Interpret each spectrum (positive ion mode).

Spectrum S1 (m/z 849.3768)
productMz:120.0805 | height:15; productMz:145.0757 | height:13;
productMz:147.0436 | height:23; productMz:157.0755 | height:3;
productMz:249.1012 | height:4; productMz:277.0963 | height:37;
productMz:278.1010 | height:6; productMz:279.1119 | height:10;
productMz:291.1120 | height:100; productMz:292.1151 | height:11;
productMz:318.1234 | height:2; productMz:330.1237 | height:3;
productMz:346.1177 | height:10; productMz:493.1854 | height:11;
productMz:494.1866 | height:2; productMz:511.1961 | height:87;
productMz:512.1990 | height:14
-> Small ions: 145.0757 C9H9N2+, 120.0805 C8H10N+. Formula: undetermined. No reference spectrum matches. Retention 252 s.

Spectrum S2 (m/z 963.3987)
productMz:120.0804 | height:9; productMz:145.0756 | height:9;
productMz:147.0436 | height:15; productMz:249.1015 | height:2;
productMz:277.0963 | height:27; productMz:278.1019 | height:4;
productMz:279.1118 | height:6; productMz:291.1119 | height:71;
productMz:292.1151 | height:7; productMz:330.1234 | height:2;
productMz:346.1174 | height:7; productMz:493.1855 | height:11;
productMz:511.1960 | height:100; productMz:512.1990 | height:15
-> Small ions: 145.0756 C9H9N2+, 120.0804 C8H10N+. Formula: undetermined. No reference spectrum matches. Retention 252 s.

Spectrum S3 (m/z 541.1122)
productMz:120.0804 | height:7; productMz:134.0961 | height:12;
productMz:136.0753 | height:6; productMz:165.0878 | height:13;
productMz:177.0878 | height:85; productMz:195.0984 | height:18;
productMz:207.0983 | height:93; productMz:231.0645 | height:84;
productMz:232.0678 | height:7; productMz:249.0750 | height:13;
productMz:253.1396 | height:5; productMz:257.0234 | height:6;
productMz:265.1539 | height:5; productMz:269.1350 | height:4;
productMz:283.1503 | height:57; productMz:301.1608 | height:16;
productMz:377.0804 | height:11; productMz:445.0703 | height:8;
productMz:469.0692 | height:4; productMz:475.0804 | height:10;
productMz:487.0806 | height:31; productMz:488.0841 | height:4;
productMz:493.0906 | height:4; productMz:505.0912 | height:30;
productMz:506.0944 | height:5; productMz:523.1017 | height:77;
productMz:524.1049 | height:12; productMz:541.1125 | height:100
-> Best ion formula, uncertain: C30H21O10+. This ion alone may not settle the call. Retention 252 s.

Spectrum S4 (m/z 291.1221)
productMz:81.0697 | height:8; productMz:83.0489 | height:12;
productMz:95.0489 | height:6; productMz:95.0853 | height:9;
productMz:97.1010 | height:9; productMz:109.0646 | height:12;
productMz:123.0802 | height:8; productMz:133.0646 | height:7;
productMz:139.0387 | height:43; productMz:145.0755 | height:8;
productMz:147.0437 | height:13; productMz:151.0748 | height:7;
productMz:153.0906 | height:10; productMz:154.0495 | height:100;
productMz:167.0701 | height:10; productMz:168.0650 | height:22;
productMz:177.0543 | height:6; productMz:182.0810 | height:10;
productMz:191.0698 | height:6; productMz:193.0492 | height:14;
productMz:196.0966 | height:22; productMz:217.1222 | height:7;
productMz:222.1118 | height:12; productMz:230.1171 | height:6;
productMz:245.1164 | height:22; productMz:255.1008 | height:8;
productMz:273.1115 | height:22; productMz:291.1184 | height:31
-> Ion C16H19O5+, likely [M+H]+ of C16H18O5; structure open. Retention 255 s.

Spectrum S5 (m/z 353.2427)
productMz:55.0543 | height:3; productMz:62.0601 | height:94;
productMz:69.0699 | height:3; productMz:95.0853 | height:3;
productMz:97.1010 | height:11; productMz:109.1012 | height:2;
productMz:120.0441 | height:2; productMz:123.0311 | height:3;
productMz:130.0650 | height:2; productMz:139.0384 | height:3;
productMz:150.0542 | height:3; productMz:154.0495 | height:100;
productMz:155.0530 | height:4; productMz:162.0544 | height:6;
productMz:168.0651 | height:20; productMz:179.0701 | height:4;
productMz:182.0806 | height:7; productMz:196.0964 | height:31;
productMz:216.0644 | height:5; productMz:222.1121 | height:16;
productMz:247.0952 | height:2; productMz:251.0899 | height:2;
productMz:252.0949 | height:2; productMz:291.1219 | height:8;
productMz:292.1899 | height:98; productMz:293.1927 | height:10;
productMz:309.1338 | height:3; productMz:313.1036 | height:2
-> Best ion formula, uncertain: C19H33N2O4+. A better scan would help confirm this. Retention 255 s.
Peak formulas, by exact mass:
62.0601 = C2H8NO+
97.1010 = C7H13+
154.0495 = C7H8NO3+ (C12H25NO lost)
162.0544 = C9H8NO2+ (C10H25NO2 lost)
168.0651 = C8H10NO3+ (C11H23NO lost)
179.0701 = C10H11O3+ (C9H22N2O lost)
182.0806 = C9H12NO3+ (C10H21NO lost)
196.0964 = C10H14NO3+ (C9H19NO lost)
222.1121 = C12H16NO3+ (C7H17NO lost)
292.1899 = C17H26NO3+ (C2H7NO lost)

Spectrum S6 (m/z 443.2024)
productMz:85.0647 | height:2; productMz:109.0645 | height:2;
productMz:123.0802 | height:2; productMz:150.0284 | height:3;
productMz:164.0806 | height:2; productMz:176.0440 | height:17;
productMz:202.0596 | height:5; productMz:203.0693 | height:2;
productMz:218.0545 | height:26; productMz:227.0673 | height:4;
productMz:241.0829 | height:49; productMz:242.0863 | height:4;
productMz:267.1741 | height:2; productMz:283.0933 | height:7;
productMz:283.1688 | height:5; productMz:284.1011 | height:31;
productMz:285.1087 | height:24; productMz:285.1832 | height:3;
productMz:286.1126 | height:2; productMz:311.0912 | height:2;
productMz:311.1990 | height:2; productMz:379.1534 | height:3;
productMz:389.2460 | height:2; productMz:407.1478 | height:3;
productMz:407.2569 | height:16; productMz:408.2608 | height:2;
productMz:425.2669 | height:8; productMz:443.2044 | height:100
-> Tentative formulas, best first: C23H32NaO7+ 0.20. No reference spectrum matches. Retention 256 s.

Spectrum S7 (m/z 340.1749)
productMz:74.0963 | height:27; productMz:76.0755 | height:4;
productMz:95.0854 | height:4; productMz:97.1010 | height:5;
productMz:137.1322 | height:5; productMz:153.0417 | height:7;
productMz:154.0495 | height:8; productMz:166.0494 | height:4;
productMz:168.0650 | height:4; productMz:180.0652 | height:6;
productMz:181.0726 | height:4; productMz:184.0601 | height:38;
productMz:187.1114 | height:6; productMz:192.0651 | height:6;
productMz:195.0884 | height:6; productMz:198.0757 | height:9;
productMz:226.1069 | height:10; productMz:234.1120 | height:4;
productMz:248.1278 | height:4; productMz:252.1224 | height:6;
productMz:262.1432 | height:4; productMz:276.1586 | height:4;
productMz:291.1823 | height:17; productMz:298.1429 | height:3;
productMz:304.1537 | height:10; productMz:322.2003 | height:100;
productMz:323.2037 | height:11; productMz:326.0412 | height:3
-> Best ion formula, uncertain: C17H26NO6+. A better scan would help confirm this. Some main peaks are unassigned, so the spectrum may be mixed. Retention 257 s.

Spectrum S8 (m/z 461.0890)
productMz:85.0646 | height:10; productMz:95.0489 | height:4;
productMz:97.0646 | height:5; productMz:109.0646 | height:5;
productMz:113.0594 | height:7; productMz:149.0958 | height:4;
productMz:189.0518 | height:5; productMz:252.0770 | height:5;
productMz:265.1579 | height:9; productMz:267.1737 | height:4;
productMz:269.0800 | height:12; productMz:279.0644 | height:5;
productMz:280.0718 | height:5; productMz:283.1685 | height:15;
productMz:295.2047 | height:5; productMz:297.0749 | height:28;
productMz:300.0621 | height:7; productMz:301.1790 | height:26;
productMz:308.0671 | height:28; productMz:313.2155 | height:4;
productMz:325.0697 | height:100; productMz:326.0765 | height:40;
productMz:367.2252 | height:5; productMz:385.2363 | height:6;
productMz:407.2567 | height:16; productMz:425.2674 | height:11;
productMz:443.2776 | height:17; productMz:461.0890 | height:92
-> Best ion formula, uncertain: C22H21O9S+. Retention 257 s.
Peak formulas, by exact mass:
85.0646 = C5H9O+
95.0489 = C6H7O+
97.0646 = C6H9O+
109.0646 = C7H9O+
113.0594 = C6H9O2+
149.0958 = C10H13O+
265.1579 = C19H21O+ (C3O8S lost)
269.0800 = C16H13O4+ (C6H8O5S lost)
279.0644 = C17H11O4+ (C5H10O5S lost)
297.0749 = C17H13O5+ (C5H8O4S lost)
308.0671 = C18H12O5+•
325.0697 = C18H13O6+ (C4H8O3S lost)
326.0765 = C18H14O6+•
461.0890 = C22H21O9S+ (precursor)

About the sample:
Source given for the study: Alternaria
Instrument: Q Exactive
Sample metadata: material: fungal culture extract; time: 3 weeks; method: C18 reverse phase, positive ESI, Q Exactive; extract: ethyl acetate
Data set: Chemical and Genetic Fungal Diversity
MassIVE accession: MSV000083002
